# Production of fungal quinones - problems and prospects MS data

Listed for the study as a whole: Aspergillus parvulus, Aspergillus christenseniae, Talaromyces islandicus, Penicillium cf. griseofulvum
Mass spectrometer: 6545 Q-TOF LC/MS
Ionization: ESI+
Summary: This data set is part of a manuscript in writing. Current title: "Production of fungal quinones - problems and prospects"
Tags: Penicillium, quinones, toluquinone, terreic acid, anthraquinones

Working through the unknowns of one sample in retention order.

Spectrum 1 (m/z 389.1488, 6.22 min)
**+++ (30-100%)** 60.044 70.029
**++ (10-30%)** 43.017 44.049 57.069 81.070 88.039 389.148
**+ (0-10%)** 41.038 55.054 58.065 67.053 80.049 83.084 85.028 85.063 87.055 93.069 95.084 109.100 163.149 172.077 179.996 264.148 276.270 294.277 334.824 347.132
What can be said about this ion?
Likely formula C21H22N2O4 ([M+Na]+, ion C21H22N2NaO4+). This ion alone may not settle the call. (p = 0.88).
Annotated peaks: m/z 43.017 C2H3O+; m/z 44.049 C2H6N+; m/z 55.054 C4H7+; m/z 57.069 C4H9+; m/z 58.065 C3H8N+; m/z 60.044 C2H6NO+; m/z 67.053 C5H7+; m/z 70.029 C3H4NO+; m/z 80.049 C5H6N+; m/z 81.070 C6H9+; m/z 85.028 C4H5O2+; m/z 85.063 C5H9O+; m/z 87.055 C3H7N2O+; m/z 88.039 C3H6NO2+; m/z 93.069 C7H9+; m/z 95.084 C7H11+; m/z 109.100 C8H13+; m/z 389.148 precursor

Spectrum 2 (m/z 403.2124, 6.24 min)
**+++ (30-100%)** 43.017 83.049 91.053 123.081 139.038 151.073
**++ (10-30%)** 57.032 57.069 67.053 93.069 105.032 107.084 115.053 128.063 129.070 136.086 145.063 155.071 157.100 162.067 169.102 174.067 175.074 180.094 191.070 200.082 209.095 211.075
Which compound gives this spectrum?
Likely Citreoviridin, COc1cc(=O)oc(C=CC=CC=CC(C)=CC2(C)OC(C)C(C)(O)C2O)c1C or a close isomer (C23H30O6, [M+H]+). (p = 0.88).
Annotated peaks: m/z 43.017 C2H3O+; m/z 57.032 C3H5O+; m/z 57.069 C4H9+; m/z 67.053 C5H7+; m/z 83.049 C5H7O+; m/z 91.053 C7H7+; m/z 93.069 C7H9+; m/z 105.032 C7H5O+; m/z 115.053 C9H7+; m/z 123.081 C8H11O+; m/z 129.070 C10H9+; m/z 139.038 C7H7O3+; m/z 145.063 C10H9O+; m/z 155.071 C8H11O3+; m/z 157.100 C12H13+; m/z 162.067 C10H10O2+•; m/z 174.067 C11H10O2+•; m/z 175.074 C11H11O2+; m/z 180.094 C14H12+•; m/z 191.070 C11H11O3+; m/z 200.082 C13H12O2+•; m/z 209.095 C15H13O+ loss of C8H18O5; m/z 211.075 C14H11O2+ loss of C9H20O4
Chance of each structure for C23H30O6 [M+H]+: Citreoviridin, COc1cc(=O)oc(C=CC=CC=CC(C)=CC2(C)OC(C)C(C)(O)C2O)c1C, p=0.48; Citreoviridin 1b, COc1cc(C=CC=CC=CC(C)=CC2(C)OC(C)C(C)(O)C2O)oc(=O)c1C, p=0.24; COc1cc(=O)oc(C2(C)OC2C(C)=CC(C)=CC2(C)OC(C)C3(C)OC23)c1C, p=0.08; other, p=0.20

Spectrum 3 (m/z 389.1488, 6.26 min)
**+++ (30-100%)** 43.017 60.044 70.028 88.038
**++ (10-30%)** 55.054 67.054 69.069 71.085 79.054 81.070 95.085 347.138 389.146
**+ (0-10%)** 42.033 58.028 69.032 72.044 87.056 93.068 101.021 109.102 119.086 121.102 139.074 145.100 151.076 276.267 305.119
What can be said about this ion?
Likely formula C21H22N2O4 ([M+Na]+, ion C21H22N2NaO4+). This ion alone may not settle the call. (p = 0.76).
Annotated peaks: m/z 42.033 C2H4N+; m/z 43.017 C2H3O+; m/z 55.054 C4H7+; m/z 58.028 C2H4NO+; m/z 60.044 C2H6NO+; m/z 67.054 C5H7+; m/z 69.032 C2H6NaO+; m/z 69.069 C5H9+; m/z 70.028 C3H4NO+; m/z 71.085 C5H11+; m/z 72.044 C3H6NO+; m/z 79.054 C6H7+; m/z 81.070 C6H9+; m/z 87.056 C3H7N2O+; m/z 88.038 C3H6NO2+; m/z 95.085 C7H11+; m/z 101.021 C2H6NaO3+; m/z 119.086 C9H11+; m/z 121.102 C9H13+; m/z 139.074 C6H12NaO2+; m/z 145.100 C11H13+; m/z 151.076 C9H11O2+; m/z 305.119 C20H17O3+ loss of CH5N2NaO; m/z 389.146 precursor

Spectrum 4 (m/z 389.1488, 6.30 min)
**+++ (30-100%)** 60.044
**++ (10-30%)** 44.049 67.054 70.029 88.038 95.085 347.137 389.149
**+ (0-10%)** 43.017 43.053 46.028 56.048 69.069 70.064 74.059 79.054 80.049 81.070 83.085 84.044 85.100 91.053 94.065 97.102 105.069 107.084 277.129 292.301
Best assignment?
Likely formula C21H22N2O4 ([M+Na]+, ion C21H22N2NaO4+). This ion alone may not settle the call. (p = 0.90).
Annotated peaks: m/z 43.017 C2H3O+; m/z 43.053 C3H7+; m/z 44.049 C2H6N+; m/z 46.028 CH4NO+; m/z 60.044 C2H6NO+; m/z 67.054 C5H7+; m/z 69.069 C5H9+; m/z 70.029 C3H4NO+; m/z 74.059 C3H8NO+; m/z 81.070 C6H9+; m/z 83.085 C6H11+; m/z 84.044 C4H6NO+; m/z 88.038 C3H6NO2+; m/z 94.065 C6H8N+; m/z 95.085 C7H11+; m/z 97.102 C7H13+; m/z 105.069 C8H9+; m/z 277.129 C16H18N2NaO+ loss of C5H4O3; m/z 347.137 C19H20N2NaO3+ loss of C2H2O; m/z 389.149 precursor

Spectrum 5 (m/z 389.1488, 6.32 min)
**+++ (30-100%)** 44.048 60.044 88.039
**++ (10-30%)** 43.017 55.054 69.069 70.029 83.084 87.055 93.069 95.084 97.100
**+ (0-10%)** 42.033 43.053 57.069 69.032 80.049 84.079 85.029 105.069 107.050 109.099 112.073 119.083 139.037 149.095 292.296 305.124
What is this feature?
Likely formula C21H22N2O4 ([M+Na]+, ion C21H22N2NaO4+). This ion alone may not settle the call. (p = 0.87).
Annotated peaks: m/z 43.017 C2H3O+; m/z 43.053 C3H7+; m/z 44.048 C2H6N+; m/z 55.054 C4H7+; m/z 57.069 C4H9+; m/z 60.044 C2H6NO+; m/z 69.032 C2H6NaO+; m/z 69.069 C5H9+; m/z 70.029 C3H4NO+; m/z 80.049 C5H6N+; m/z 83.084 C6H11+; m/z 85.029 C4H5O2+; m/z 87.055 C3H7N2O+; m/z 88.039 C3H6NO2+; m/z 93.069 C7H9+; m/z 97.100 C7H13+; m/z 105.069 C8H9+; m/z 107.050 C7H7O+; m/z 112.073 C4H11NNaO+; m/z 149.095 C10H13O+; m/z 305.124 C17H18N2NaO2+ loss of C4H4O2

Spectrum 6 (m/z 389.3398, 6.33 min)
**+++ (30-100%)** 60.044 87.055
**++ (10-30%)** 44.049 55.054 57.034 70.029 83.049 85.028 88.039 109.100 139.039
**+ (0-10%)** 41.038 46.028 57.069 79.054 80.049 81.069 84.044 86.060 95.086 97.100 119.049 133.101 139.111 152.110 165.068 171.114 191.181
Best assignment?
Likely formula C21H44N2O4 ([M+H]+, ion C21H45N2O4+). (p = 0.88).
Annotated peaks: m/z 41.038 C3H5+; m/z 44.049 C2H6N+; m/z 46.028 CH4NO+; m/z 55.054 C4H7+; m/z 57.034 C3H5O+; m/z 57.069 C4H9+; m/z 60.044 C2H6NO+; m/z 70.029 C3H4NO+; m/z 80.049 C5H6N+; m/z 81.069 C6H9+; m/z 83.049 C5H7O+; m/z 84.044 C4H6NO+; m/z 85.028 C4H5O2+; m/z 86.060 C4H8NO+; m/z 87.055 C3H7N2O+; m/z 88.039 C3H6NO2+; m/z 95.086 C7H11+; m/z 97.100 C7H13+; m/z 119.049 C8H7O+; m/z 133.101 C10H13+; m/z 139.039 C7H7O3+; m/z 139.111 C9H15O+

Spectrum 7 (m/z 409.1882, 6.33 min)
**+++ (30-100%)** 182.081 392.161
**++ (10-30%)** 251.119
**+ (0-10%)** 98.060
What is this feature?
Tentative composition C22H25N4O4+. (p = 0.66).
Annotated peaks: m/z 182.081 C9H12NO3+; m/z 251.119 C16H15N2O+ loss of C6H10N2O3; m/z 392.161 C22H22N3O4+ loss of NH3

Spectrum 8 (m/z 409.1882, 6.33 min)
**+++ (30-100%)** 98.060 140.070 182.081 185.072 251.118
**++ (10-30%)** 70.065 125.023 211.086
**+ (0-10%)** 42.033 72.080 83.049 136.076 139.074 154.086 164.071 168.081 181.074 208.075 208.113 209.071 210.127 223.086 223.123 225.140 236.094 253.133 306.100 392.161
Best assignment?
Tentative composition C22H25N4O4+. (p = 0.59).
Annotated peaks: m/z 70.065 C4H8N+; m/z 72.080 C4H10N+; m/z 83.049 C5H7O+; m/z 98.060 C5H8NO+; m/z 125.023 C6H5O3+; m/z 136.076 C8H10NO+; m/z 140.070 C7H10NO2+; m/z 164.071 C9H10NO2+; m/z 168.081 C12H10N+; m/z 182.081 C9H12NO3+; m/z 185.072 C11H9N2O+; m/z 209.071 C13H9N2O+; m/z 210.127 C15H16N+ loss of C7H9N3O4; m/z 211.086 C13H11N2O+ loss of C9H14N2O3; m/z 223.086 C14H11N2O+ loss of C8H14N2O3; m/z 251.118 C16H15N2O+ loss of C6H10N2O3

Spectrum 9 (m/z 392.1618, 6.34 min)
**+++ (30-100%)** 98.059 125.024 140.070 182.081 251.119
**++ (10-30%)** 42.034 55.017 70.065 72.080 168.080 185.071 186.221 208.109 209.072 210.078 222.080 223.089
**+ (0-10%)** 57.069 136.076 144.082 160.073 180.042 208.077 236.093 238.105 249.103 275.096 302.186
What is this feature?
By mass alone: 136.076 C8H10NO+, 125.024 C6H5O3+, 72.080 C4H10N+, 70.065 C4H8N+, 57.069 C4H9+, 55.017 C3H3O+, 42.034 C2H4N+. Possible markers: 70.065 (proline immonium). No confident formula. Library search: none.

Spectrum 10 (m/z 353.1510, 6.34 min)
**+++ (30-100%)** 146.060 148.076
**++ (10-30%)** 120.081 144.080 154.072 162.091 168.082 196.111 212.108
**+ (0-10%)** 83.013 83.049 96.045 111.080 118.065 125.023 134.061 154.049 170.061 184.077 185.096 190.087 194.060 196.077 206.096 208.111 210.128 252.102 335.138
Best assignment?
Tentative composition C20H21N2O4+. (p = 0.53).
Annotated peaks: m/z 83.013 C4H3O2+; m/z 83.049 C5H7O+; m/z 96.045 C5H6NO+; m/z 111.080 C7H11O+; m/z 118.065 C8H8N+; m/z 120.081 C8H10N+; m/z 125.023 C6H5O3+; m/z 144.080 C10H10N+; m/z 146.060 C9H8NO+; m/z 148.076 C9H10NO+; m/z 154.049 C7H8NO3+ loss of C13H13NO; m/z 162.091 C10H12NO+ loss of C10H9NO3; m/z 185.096 C13H13O+ loss of C7H8N2O3; m/z 194.060 C13H8NO+ loss of C7H13NO3; m/z 196.111 C14H14N+ loss of C6H7NO4; m/z 206.096 C15H12N+ loss of C5H9NO4; m/z 208.111 C15H14N+ loss of C5H7NO4; m/z 210.128 C15H16N+ loss of C5H5NO4; m/z 212.108 C14H14NO+ loss of C6H7NO3; m/z 252.102 C16H14NO2+ loss of C4H7NO2; m/z 335.138 C20H19N2O3+ loss of H2O

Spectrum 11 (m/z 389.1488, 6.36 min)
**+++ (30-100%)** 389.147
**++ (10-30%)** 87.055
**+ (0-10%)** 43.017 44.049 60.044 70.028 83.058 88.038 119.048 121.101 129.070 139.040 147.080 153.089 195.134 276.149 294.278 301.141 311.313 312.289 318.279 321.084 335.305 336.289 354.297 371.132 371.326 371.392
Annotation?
Likely formula C21H22N2O4 ([M+Na]+, ion C21H22N2NaO4+). This ion alone may not settle the call. (p = 0.90).
Annotated peaks: m/z 44.049 C2H6N+; m/z 60.044 C2H6NO+; m/z 70.028 C3H4NO+; m/z 83.058 C2H8N2Na+; m/z 87.055 C3H7N2O+; m/z 88.038 C3H6NO2+; m/z 119.048 C8H7O+; m/z 121.101 C9H13+; m/z 129.070 C10H9+; m/z 147.080 C10H11O+; m/z 153.089 C7H14NaO2+; m/z 321.084 C16H14N2NaO4+ loss of C5H8; m/z 389.147 precursor

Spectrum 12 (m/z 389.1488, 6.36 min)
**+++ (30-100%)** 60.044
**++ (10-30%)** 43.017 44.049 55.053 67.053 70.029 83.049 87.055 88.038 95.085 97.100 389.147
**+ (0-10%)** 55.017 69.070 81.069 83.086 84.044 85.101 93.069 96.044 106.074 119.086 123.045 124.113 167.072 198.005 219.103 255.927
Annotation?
Likely formula C21H22N2O4 ([M+Na]+, ion C21H22N2NaO4+). This ion alone may not settle the call. (p = 0.88).
Annotated peaks: m/z 43.017 C2H3O+; m/z 44.049 C2H6N+; m/z 55.053 C4H7+; m/z 60.044 C2H6NO+; m/z 67.053 C5H7+; m/z 69.070 C5H9+; m/z 70.029 C3H4NO+; m/z 83.049 C5H7O+; m/z 83.086 C6H11+; m/z 84.044 C4H6NO+; m/z 85.101 C6H13+; m/z 87.055 C3H7N2O+; m/z 88.038 C3H6NO2+; m/z 93.069 C7H9+; m/z 95.085 C7H11+; m/z 96.044 C5H6NO+; m/z 97.100 C7H13+; m/z 119.086 C9H11+; m/z 123.045 C7H7O2+; m/z 124.113 C8H14N+; m/z 389.147 precursor

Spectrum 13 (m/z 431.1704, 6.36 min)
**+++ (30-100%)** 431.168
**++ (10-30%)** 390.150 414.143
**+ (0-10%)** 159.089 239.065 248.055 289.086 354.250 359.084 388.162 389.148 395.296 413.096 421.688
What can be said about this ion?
Neutral losses: NH3 to 414.143, HNCO to 388.162. No confident formula. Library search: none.

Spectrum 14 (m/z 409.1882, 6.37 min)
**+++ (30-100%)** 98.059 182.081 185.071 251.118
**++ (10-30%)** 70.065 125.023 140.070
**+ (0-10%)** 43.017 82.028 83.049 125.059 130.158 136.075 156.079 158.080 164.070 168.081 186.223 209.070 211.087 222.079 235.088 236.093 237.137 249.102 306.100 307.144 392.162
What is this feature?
Tentative composition C22H25N4O4+. (p = 0.59).
Annotated peaks: m/z 43.017 C2H3O+; m/z 70.065 C4H8N+; m/z 98.059 C5H8NO+; m/z 125.023 C6H5O3+; m/z 136.075 C8H10NO+; m/z 140.070 C7H10NO2+; m/z 164.070 C9H10NO2+; m/z 168.081 C12H10N+; m/z 182.081 C9H12NO3+; m/z 185.071 C11H9N2O+; m/z 209.070 C13H9N2O+; m/z 211.087 C13H11N2O+ loss of C9H14N2O3; m/z 251.118 C16H15N2O+ loss of C6H10N2O3

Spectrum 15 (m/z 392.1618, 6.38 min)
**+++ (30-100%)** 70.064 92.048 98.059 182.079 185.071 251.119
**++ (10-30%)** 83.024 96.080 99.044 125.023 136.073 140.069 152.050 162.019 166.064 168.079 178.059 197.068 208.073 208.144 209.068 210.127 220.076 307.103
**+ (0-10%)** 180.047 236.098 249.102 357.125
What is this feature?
By mass alone: 96.080 C6H10N+, 83.024 C3H3N2O+, 70.064 C4H8N+. Possible markers: 70.064 (proline immonium). No confident formula. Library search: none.

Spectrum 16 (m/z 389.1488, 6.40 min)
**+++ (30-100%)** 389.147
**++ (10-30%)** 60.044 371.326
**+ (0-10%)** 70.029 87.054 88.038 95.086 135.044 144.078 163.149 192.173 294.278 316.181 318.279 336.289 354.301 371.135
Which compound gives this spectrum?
Likely formula C21H22N2O4 ([M+Na]+, ion C21H22N2NaO4+). This ion alone may not settle the call. (p = 0.90).
Annotated peaks: m/z 60.044 C2H6NO+; m/z 70.029 C3H4NO+; m/z 87.054 C3H7N2O+; m/z 88.038 C3H6NO2+; m/z 95.086 C7H11+; m/z 135.044 C8H7O2+; m/z 144.078 C8H11NNa+; m/z 371.135 C21H20N2NaO3+ loss of H2O; m/z 389.147 precursor

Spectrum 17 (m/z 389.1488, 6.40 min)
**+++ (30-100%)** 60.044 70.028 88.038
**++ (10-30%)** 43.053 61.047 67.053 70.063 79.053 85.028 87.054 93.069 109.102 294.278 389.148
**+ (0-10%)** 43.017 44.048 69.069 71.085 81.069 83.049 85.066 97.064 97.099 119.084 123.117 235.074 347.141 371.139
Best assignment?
Likely formula C21H22N2O4 ([M+Na]+, ion C21H22N2NaO4+). This ion alone may not settle the call. (p = 0.82).
Annotated peaks: m/z 43.017 C2H3O+; m/z 44.048 C2H6N+; m/z 60.044 C2H6NO+; m/z 67.053 C5H7+; m/z 70.028 C3H4NO+; m/z 71.085 C5H11+; m/z 79.053 C6H7+; m/z 81.069 C6H9+; m/z 83.049 C5H7O+; m/z 85.028 C4H5O2+; m/z 87.054 C3H7N2O+; m/z 88.038 C3H6NO2+; m/z 93.069 C7H9+; m/z 97.064 C6H9O+; m/z 109.102 C8H13+; m/z 123.117 C9H15+; m/z 389.148 precursor

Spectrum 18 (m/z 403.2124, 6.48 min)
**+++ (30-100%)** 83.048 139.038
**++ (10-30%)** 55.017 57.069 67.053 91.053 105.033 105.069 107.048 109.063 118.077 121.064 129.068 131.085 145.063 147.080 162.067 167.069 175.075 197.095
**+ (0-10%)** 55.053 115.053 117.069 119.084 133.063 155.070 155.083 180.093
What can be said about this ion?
Likely Citreoviridin 1b, COc1cc(C=CC=CC=CC(C)=CC2(C)OC(C)C(C)(O)C2O)oc(=O)c1C or a close isomer (C23H30O6, [M+H]+). (p = 0.73).
Annotated peaks: m/z 55.017 C3H3O+; m/z 55.053 C4H7+; m/z 57.069 C4H9+; m/z 67.053 C5H7+; m/z 83.048 C5H7O+; m/z 105.033 C7H5O+; m/z 105.069 C8H9+; m/z 107.048 C7H7O+; m/z 115.053 C9H7+; m/z 117.069 C9H9+; m/z 118.077 C9H10+•; m/z 121.064 C8H9O+; m/z 129.068 C10H9+; m/z 131.085 C10H11+; m/z 139.038 C7H7O3+; m/z 145.063 C10H9O+; m/z 147.080 C10H11O+; m/z 155.070 C8H11O3+; m/z 162.067 C10H10O2+•; m/z 175.075 C11H11O2+; m/z 197.095 C14H13O+
Chance of each structure for C23H30O6 [M+H]+: Citreoviridin 1b, COc1cc(C=CC=CC=CC(C)=CC2(C)OC(C)C(C)(O)C2O)oc(=O)c1C, p=0.25; Citreoviridin, COc1cc(=O)oc(C=CC=CC=CC(C)=CC2(C)OC(C)C(C)(O)C2O)c1C, p=0.22; COc1cc(=O)oc(C2(C)OC2C(C)=CC(C)=CC2(C)OC(C)C3(C)OC23)c1C, p=0.06; other, p=0.47

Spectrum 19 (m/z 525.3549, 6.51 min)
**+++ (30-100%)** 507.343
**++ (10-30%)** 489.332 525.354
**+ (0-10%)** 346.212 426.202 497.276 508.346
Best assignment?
Tentative composition C28H49N2O7+. (p = 0.51).
Annotated peaks: m/z 489.332 C28H45N2O5+ loss of 2 H2O; m/z 507.343 C28H47N2O6+ loss of H2O; m/z 525.354 precursor
